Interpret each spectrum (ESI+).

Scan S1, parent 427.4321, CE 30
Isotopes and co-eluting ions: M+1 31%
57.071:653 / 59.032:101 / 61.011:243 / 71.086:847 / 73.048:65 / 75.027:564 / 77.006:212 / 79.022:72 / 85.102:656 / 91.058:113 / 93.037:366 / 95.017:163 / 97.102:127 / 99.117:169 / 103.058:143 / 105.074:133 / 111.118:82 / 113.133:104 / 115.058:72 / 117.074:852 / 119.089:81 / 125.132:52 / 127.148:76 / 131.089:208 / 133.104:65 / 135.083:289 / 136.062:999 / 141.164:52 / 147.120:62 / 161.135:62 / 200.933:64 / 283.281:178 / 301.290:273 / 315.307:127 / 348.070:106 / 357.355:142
Low-mass fragments fit 141.164 C10H21+, 136.062 C5H6N5+, 125.132 C9H17+, 113.133 C8H17+, 111.118 C8H15+, 99.117 C7H15+, 97.102 C7H13+, 85.102 C6H13+, 71.086 C5H11+. Possible markers: 136.062 (protonated adenine). Formula: undetermined. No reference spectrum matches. Eluted at 1.9 min.

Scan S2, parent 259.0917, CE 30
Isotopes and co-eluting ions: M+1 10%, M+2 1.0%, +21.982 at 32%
84.045:161 <C4H6NO+> / 130.051:999 <C5H8NO3+> / 131.054:22
Composition C10H15N2O6+; not identified further. Likely class: Carboxylic acids and derivatives. Eluted at 1.9 min.

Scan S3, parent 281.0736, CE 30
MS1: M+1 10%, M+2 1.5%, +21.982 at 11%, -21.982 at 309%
152.032:999 <C5H7NNaO3+>
Ion formula probably C10H14N2NaO6+. Eluted at 1.9 min.

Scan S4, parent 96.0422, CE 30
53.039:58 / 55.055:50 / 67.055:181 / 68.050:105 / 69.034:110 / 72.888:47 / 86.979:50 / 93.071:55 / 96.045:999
Ion formula probably C5H6NO+. Eluted at 1.9 min.

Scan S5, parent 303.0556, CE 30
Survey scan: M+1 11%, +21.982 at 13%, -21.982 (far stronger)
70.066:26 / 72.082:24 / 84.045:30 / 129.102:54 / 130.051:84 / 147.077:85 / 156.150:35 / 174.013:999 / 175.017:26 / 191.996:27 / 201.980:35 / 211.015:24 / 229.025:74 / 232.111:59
Mass differences fit C5H7NO3 to 174.013. Formula: undetermined. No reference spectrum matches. Eluted at 1.9 min.

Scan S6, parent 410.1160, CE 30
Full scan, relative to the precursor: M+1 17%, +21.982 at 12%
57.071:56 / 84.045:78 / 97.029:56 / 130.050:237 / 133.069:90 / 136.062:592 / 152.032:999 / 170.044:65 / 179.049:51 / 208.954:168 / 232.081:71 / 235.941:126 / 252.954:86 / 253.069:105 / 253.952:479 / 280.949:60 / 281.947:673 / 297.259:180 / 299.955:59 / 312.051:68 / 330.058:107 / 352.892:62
Low-mass fragments fit 136.062 C5H6N5+, 97.029 C5H5O2+. Possible markers: 136.062 (protonated adenine). Formula: undetermined. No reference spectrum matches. Eluted at 2.0 min.

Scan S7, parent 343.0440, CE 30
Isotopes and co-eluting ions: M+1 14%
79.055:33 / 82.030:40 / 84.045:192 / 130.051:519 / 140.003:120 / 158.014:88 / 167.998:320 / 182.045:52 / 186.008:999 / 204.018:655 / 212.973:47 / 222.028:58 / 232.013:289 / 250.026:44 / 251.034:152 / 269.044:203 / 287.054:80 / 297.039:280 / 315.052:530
Mass differences fit CO to 315.052, C2H2O3 to 269.044. Low-mass fragments fit 130.051 C5H8NO3+, 84.045 C4H6NO+. Possible markers: 84.045 (glutamate or glutamine fragment). Formula: undetermined. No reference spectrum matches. Eluted at 2.0 min.

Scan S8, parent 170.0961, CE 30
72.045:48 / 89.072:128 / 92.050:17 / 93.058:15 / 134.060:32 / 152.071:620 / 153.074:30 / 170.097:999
Composition C12H12N+; not identified further. Eluted at 2.0 min.

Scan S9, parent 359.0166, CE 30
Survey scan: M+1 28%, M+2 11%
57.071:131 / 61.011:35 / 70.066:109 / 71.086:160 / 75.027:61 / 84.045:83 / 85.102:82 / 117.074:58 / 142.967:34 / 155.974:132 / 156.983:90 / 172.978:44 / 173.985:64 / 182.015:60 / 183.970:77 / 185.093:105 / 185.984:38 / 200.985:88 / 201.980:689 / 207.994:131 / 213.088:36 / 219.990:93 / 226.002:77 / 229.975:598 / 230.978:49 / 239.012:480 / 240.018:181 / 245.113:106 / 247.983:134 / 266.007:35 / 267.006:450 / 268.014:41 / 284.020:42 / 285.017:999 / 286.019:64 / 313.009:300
Mass differences fit C5H7NO3 to 229.975. Low-mass fragments fit 85.102 C6H13+, 71.086 C5H11+. Formula: undetermined. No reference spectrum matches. Eluted at 2.0 min.

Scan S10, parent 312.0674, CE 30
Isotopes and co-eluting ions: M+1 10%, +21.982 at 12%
58.996:39 / 60.045:234 <C2H6NO+> / 76.022:392 <C2H6NS+> / 100.022:619 <C4H6NS+> / 117.048:110 <C4H9N2S+> / 118.032:97 <C4H8NOS+> / 122.028:195 <C3H8NO2S+> / 145.043:999 <C5H9N2OS+> / 146.027:211 <C5H8NO2S+> / 156.011:42 <C6H6NO2S+> / 162.022:34 / 163.053:452 <C5H11N2O2S+> / 173.038:103 <C6H9N2O2S+> / 174.022:102 <C6H8NO3S+> / 191.048:667 / 201.032:55 / 209.060:567 <C6H13N2O4S+> / 219.042:60 / 238.017:21 / 239.012:130 / 267.006:66 / 285.017:104 / 294.057:29
Likely Cys-Ser-Cys, NC(CS)C(=O)NC(CO)C(=O)NC(CS)C(=O)O or a close isomer (C9H17N3O5S2, [M+H]+). Eluted at 2.0 min.
Chance of each structure for C9H17N3O5S2 [M+H]+: 0.72 Cys-Ser-Cys, NC(CS)C(=O)NC(CO)C(=O)NC(CS)C(=O)O | 0.28 none of these

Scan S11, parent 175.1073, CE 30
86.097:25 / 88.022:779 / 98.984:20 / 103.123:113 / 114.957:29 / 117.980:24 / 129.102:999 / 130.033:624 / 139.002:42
Composition C7H15N2O3+; not identified further. Some main peaks are unassigned, so the spectrum may be mixed. Eluted at 2.0 min.

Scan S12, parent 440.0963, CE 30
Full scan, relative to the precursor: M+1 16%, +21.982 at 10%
67.946:25 / 76.040:62 <C2H6NO2+> / 84.045:44 <C4H6NO+> / 92.017:37 / 94.029:25 / 99.056:69 <C4H7N2O+> / 102.038:62 <C4H8NS+> / 124.908:24 / 127.050:49 <C5H7N2O2+> / 130.051:280 <C5H8NO3+> / 131.045:43 <C4H7N2O3+> / 134.121:24 / 145.061:415 <C5H9N2O3+> / 149.039:52 / 177.033:999 / 178.018:48 <C5H8NO4S+> / 181.061:48 <C8H9N2O3+> / 189.033:136 / 194.036:118 / 195.045:34 / 199.072:82 <C8H11N2O4+> / 203.049:32 / 222.103:23 / 231.045:72 <C8H11N2O4S+> / 233.022:55 / 243.084:36 / 247.039:27 / 248.047:52 / 260.048:29 / 274.105:27 / 274.242:27 / 288.067:114 / 306.073:36 / 323.079:76
Ion formula probably C14H22N3O11S+. Eluted at 2.0 min.
Chance of each structure for C14H21N3O11S [M+H]+: 0.15 NC(CCC(=O)NC(CS(=O)C(CC(=O)O)C(=O)O)C(=O)NCC(=O)O)C(=O)O (in silico) | 0.85 none of these

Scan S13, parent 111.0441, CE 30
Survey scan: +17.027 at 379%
55.055:870 <C4H7+> / 67.055:248 <C5H7+> / 82.066:508 / 83.050:586 <C5H7O+> / 111.044:999 <C6H7O2+ (precursor)>
C6H7O2+; most likely C6H6O2 as [M+H]+. No structure assigned. Eluted at 2.0 min.
Chance of each structure for C6H6O2 [M+H]+: 0.08 Hydroquinone, Oc1ccc(O)cc1 | 0.08 Catechol, Oc1ccccc1O | 0.05 Resorcinol, Oc1cccc(O)c1 | 0.79 none of these

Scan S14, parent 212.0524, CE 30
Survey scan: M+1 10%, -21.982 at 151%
57.071:17 <C4H9+> / 70.066:23 <C4H8N+> / 81.070:11 <C6H9+> / 82.946:21 / 83.086:15 / 88.076:42 <C4H10NO+> / 95.085:22 / 97.065:13 <C6H9O+> / 105.034:11 <C7H5O+> / 109.101:16 / 110.126:10 / 140.993:12 / 152.032:19 <C5H7NNaO3+> / 170.042:21 / 177.127:12 / 194.043:14 <C7H9NNaO4+> / 212.053:999 <C7H11NNaO5+ (precursor)>
[M+Na]+ of C7H11NO5; best candidate, uncertain: N-acetyl-dl-glutamic acid, CC(=O)NC(CCC(=O)O)C(=O)O. Likely class: Carboxylic acids and derivatives. Eluted at 2.0 min.
Chance of each structure for C7H11NO5 [M+Na]+: 0.50 N-acetyl-dl-glutamic acid, CC(=O)NC(CCC(=O)O)C(=O)O | 0.50 none of these

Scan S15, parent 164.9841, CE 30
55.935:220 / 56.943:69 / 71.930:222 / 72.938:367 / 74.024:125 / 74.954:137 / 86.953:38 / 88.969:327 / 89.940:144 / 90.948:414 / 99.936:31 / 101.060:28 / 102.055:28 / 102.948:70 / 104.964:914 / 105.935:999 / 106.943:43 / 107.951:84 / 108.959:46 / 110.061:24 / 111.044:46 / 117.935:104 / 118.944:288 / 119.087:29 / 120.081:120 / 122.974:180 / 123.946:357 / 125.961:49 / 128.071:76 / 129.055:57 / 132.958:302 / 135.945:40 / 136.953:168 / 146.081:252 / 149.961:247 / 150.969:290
Reads as inorganic or metal-containing ion. Eluted at 2.0 min.

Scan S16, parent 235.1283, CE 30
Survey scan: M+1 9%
56.917:27 / 57.071:83 <C4H9+> / 67.055:29 / 84.045:61 <C4H6NO+> / 102.055:29 / 104.993:80 / 115.889:24 / 119.036:25 / 126.055:48 <C6H8NO2+> / 130.050:999 <C5H8NO3+> / 131.053:40 / 131.994:181 / 144.066:78 <C6H10NO3+> / 148.060:186 <C5H10NO4+> / 172.060:275 <C7H10NO4+> / 173.081:34 / 179.107:123 / 189.016:44 / 190.070:229 / 202.040:51
[M+NH4]+ of C9H15NO5, probably 2-(butanoylamino)pentanedioic acid, CCCC(=O)NC(CCC(=O)O)C(=O)O. Likely class: Carboxylic acids and derivatives. Eluted at 2.1 min.
Chance of each structure for C9H15NO5 [M+NH4]+: 0.79 2-(butanoylamino)pentanedioic acid, CCCC(=O)NC(CCC(=O)O)C(=O)O | 0.21 none of these

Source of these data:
Source: Homo sapiens
Instrument: Agilent 6545 QTOF
This injection: genotype: KDM2B knockdown (shKDM2B); strain: MDA-MB-231; material: breast cancer cells; extract: 80% methanol; chromatography: Reversed phase; Agilent InfityLab Poroshell 120 SB-C18 (100 x 2.1mm, 2.7um)
Title: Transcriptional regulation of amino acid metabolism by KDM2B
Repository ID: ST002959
